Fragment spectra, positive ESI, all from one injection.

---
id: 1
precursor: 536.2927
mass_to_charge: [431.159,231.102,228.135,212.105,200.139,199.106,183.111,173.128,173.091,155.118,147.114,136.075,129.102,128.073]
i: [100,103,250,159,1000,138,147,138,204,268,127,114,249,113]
Low-mass fragments fit 155.118 C8H15N2O+, 129.102 C6H13N2O+. Eluted at 3.2 min.

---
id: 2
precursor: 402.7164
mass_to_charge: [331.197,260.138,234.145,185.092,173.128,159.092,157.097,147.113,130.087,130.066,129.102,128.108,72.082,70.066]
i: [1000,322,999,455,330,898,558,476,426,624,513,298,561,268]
Low-mass fragments fit 159.092 C10H11N2+, 157.097 C7H13N2O2+, 130.066 C9H8N+. Commonly read as 159.092 (tryptophan immonium), 130.066 (indole methylene), though other structures fit. Eluted at 3.3 min.

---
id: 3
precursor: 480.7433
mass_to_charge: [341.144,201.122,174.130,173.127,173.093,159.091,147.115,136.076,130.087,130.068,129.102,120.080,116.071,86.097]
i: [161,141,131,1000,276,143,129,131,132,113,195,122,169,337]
Low-mass fragments fit 173.093 C7H13N2O3+, 129.102 C6H13N2O+, 116.071 C5H10NO2+. Eluted at 3.5 min.

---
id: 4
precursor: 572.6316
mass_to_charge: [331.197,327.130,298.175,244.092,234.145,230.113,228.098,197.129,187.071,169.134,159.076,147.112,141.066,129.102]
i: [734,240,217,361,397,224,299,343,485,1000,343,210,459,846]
Low-mass fragments fit 169.134 C9H17N2O+, 129.102 C6H13N2O+. Eluted at 3.2 min.

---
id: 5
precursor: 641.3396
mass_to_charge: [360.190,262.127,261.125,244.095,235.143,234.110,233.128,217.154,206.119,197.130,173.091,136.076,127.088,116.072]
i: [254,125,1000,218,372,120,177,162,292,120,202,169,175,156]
Low-mass fragments fit 136.076 C8H10NO+. Commonly read as 136.076 (tyrosine immonium), though other structures fit. Eluted at 3.5 min.

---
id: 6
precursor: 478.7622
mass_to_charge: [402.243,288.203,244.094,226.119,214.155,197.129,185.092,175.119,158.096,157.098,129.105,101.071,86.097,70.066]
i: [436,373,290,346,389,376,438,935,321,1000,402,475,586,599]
Low-mass fragments fit 157.098 C7H13N2O2+, 86.097 C5H12N+, 70.066 C4H8N+. Commonly read as 86.097 (leucine or isoleucine immonium), 70.066 (proline immonium), though other structures fit. Eluted at 3.4 min.

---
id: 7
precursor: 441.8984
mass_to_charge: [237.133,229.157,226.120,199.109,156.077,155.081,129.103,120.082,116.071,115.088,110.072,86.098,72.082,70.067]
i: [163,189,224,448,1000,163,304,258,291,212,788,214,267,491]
Low-mass fragments fit 156.077 C6H10N3O2+, 116.071 C5H10NO2+. Eluted at 3.4 min.

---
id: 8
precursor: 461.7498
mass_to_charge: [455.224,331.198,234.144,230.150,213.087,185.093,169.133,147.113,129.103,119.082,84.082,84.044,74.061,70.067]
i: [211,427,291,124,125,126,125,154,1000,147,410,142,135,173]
Low-mass fragments fit 147.113 C6H15N2O2+, 129.103 C6H13N2O+, 119.082 C4H11N2O2+. Eluted at 3.1 min.

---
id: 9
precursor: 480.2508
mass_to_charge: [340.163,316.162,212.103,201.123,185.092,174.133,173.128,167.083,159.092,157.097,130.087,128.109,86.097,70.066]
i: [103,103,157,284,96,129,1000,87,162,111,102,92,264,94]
Low-mass fragments fit 159.092 C10H11N2+, 130.087 C6H12NO2+. Commonly read as 159.092 (tryptophan immonium), though other structures fit. Eluted at 3.4 min.

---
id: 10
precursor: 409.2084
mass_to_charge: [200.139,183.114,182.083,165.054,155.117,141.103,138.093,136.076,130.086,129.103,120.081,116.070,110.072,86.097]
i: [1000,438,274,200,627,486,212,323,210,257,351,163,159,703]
Fragments: 200.139 C9H18N3O2+, 141.103 C7H13N2O+, 86.097 C5H12N+. Tentatively Asn-Leu-Tyr, CC(C)CC(NC(=O)C(N)CC(N)=O)C(=O)NC(Cc1ccc(O)cc1)C(=O)O or a related isomer (C19H28N4O6, [M+H]+). Class: Polypeptides. Eluted at 3.4 min.
Ranked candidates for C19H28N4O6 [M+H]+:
Asn-Leu-Tyr, CC(C)CC(NC(=O)C(N)CC(N)=O)C(=O)NC(Cc1ccc(O)cc1)C(=O)O 42%
Asn-Ile-Tyr, CCC(C)C(NC(=O)C(N)CC(N)=O)C(=O)NC(Cc1ccc(O)cc1)C(=O)O 10%
other 48%

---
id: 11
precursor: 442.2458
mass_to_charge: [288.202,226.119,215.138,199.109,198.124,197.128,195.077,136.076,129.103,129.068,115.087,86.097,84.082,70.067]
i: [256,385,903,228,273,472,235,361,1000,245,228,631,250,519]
Low-mass fragments fit 136.076 C8H10NO+, 129.103 C6H13N2O+, 86.097 C5H12N+. Commonly read as 136.076 (tyrosine immonium), 86.097 (leucine or isoleucine immonium), though other structures fit. Eluted at 3.2 min.

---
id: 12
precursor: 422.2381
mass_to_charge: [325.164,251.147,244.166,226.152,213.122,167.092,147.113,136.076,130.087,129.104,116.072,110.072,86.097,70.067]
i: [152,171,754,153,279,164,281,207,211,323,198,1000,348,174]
Low-mass fragments fit 147.113 C6H15N2O2+, 110.072 C5H8N3+, 86.097 C5H12N+. Commonly read as 110.072 (histidine immonium), 86.097 (leucine or isoleucine immonium), though other structures fit. Eluted at 3.4 min.

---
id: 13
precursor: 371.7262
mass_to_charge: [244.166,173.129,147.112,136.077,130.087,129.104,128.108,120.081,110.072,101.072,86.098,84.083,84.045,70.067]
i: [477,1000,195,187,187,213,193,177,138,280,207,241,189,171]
Low-mass fragments fit 130.087 C6H12NO2+, 120.081 C8H10N+, 110.072 C5H8N3+. Commonly read as 120.081 (phenylalanine immonium), though other structures fit. Eluted at 3.2 min.

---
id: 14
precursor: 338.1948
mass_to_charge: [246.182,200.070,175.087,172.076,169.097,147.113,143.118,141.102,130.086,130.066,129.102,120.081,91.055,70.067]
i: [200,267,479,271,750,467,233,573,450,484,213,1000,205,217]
Low-mass fragments fit 141.102 C7H13N2O+, 130.066 C9H8N+, 120.081 C8H10N+. Commonly read as 130.066 (indole methylene), 120.081 (phenylalanine immonium), though other structures fit. Ranked ion formulas (unconfirmed): C14H24N7O3+ (84% of fragment height). Eluted at 3.4 min.

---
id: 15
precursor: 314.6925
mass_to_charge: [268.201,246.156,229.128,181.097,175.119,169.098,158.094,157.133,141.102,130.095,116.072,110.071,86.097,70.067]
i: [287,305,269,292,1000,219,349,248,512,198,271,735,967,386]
Low-mass fragments fit 110.071 C5H8N3+. Commonly read as 110.071 (histidine immonium), though other structures fit. Eluted at 3.0 min.

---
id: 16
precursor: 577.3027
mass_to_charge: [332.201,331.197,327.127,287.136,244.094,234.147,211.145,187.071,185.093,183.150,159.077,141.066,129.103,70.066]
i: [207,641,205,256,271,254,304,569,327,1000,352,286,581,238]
Low-mass fragments fit 159.077 C6H11N2O3+, 141.066 C6H9N2O2+, 129.103 C6H13N2O+. Eluted at 3.3 min.

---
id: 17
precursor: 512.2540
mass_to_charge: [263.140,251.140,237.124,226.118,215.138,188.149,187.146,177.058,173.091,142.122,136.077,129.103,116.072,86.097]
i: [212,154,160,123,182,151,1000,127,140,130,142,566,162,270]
Low-mass fragments fit 136.077 C8H10NO+, 129.103 C6H13N2O+, 86.097 C5H12N+. Commonly read as 86.097 (leucine or isoleucine immonium), though other structures fit. Eluted at 3.5 min.

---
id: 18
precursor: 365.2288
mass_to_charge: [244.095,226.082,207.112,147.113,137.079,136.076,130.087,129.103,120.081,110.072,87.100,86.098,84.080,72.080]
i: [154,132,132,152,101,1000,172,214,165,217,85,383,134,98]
Low-mass fragments fit 136.076 C8H10NO+, 129.103 C6H13N2O+, 110.072 C5H8N3+. Commonly read as 136.076 (tyrosine immonium), 110.072 (histidine immonium), though other structures fit. Eluted at 3.5 min.

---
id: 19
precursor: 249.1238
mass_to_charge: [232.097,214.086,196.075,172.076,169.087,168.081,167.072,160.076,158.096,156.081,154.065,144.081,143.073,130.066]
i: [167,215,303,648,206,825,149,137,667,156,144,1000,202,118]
Neutral losses: NH3 to 232.097, H2O + NH3 to 214.086. Peaks explained: 232.097 C13H14NO3+, 214.086 C13H12NO2+, 172.076 C11H10NO+, 168.081 C12H10N+, 158.096 C11H12N+, 144.081 C10H10N+. Likely formula C13H16N2O3 ([M+H]+, ion C13H17N2O3+). Eluted at 3.1 min.
Ranked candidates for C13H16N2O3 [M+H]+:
2-amino-3-[2-(2-hydroxyethyl)-1H-indol-3-yl]propanoic acid, NC(Cc1c(CCO)[nH]c2ccccc12)C(=O)O 26%
NC(CC12COCC1Nc1ccccc12)C(=O)O 6%
NC(CC12CCOC1Nc1ccccc12)C(=O)O 4%
NC(CC12OCCC1Nc1ccccc12)C(=O)O 4%
other 60%

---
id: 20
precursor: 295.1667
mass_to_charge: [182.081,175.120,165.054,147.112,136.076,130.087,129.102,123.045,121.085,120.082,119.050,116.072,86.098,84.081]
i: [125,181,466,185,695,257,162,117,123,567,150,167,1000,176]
Low-mass fragments fit 136.076 C8H10NO+, 130.087 C6H12NO2+, 84.081 C5H10N+. Commonly read as 136.076 (tyrosine immonium), 84.081 (lysine or pipecolate immonium), though other structures fit. Eluted at 3.1 min.

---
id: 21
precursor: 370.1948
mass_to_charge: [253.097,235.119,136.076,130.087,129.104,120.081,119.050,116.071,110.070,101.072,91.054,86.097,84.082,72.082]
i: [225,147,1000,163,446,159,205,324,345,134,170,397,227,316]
Low-mass fragments fit 136.076 C8H10NO+, 116.071 C5H10NO2+, 86.097 C5H12N+. Commonly read as 136.076 (tyrosine immonium), 86.097 (leucine or isoleucine immonium), though other structures fit. Eluted at 3.3 min.

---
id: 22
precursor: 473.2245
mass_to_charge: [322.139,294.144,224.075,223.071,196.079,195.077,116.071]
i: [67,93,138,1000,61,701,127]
Best ion formula, uncertain: C20H33N4O9+. This ion alone may not settle the call. Eluted at 3.1 min.

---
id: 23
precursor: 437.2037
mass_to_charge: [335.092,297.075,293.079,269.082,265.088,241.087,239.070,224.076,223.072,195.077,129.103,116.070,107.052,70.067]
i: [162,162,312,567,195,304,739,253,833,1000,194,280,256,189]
Best ion formula, uncertain: C20H29N4O7+. A better scan would help confirm this. Eluted at 3.3 min.

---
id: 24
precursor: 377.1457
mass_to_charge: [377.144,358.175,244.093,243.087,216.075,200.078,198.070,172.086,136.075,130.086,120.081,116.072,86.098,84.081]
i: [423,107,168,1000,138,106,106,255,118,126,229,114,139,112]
Tentatively Riboflavin, Cc1cc2nc3c(=O)[nH]c(=O)nc-3n(CC(O)C(O)C(O)CO)c2cc1C (C17H20N4O6, [M+H]+). Class: Pteridines and derivatives. Eluted at 3.5 min.
Ranked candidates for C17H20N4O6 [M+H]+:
Riboflavin, Cc1cc2nc3c(=O)[nH]c(=O)nc-3n(CC(O)C(O)C(O)CO)c2cc1C 58%
Cc1ccc2c(nc3c(=O)[nH]c(=O)nc-3n2CC(O)C(O)C(O)CO)c1C 8%
other 34%

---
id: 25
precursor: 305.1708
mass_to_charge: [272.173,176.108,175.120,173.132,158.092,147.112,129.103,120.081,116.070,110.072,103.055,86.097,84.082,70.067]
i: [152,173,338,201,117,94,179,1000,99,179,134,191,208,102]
Best ion formula, uncertain: C13H25N2O6+. The call may need more than this one scan. Eluted at 3.2 min.

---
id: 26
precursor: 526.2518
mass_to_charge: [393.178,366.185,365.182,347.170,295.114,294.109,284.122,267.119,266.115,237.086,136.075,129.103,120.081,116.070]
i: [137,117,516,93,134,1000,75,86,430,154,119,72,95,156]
Low-mass fragments fit 129.103 C6H13N2O+, 120.081 C8H10N+. Eluted at 3.3 min.

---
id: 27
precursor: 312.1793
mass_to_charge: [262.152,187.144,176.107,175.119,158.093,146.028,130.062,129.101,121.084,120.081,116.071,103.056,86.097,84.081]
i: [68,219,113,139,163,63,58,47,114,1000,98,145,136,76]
Low-mass fragments fit 120.081 C8H10N+, 116.071 C5H10NO2+, 84.081 C5H10N+. Commonly read as 120.081 (phenylalanine immonium), though other structures fit. Eluted at 3.3 min.

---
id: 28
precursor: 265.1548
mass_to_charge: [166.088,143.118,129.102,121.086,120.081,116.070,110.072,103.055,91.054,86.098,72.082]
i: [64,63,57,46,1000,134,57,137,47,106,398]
Likely formula C14H20N2O3 ([M+H]+, ion C14H21N2O3+). Class: Carboxylic acids and derivatives. Eluted at 3.3 min.
Ranked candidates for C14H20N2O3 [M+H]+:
Valylphenylalanine, CC(C)C(N)C(=O)NC(Cc1ccccc1)C(=O)O 10%
other 90%

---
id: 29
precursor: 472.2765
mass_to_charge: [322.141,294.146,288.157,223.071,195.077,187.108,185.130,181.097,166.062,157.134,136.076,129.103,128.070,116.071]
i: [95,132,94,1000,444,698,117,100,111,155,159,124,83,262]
Likely formula C21H37N5O7 ([M+H]+, ion C21H38N5O7+). Class: Polypeptides. A better scan would help confirm this. Eluted at 3.2 min.

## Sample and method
Organism: Acinonyx jubatus
Acquired on: maXis
Preparation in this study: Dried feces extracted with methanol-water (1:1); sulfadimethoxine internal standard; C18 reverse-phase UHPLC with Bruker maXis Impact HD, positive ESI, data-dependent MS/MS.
Material: feces
Treatment: diet change to new meat diet
Time: DAY 14
Method: C18 positive ESI maXis
Health: healthy
Study: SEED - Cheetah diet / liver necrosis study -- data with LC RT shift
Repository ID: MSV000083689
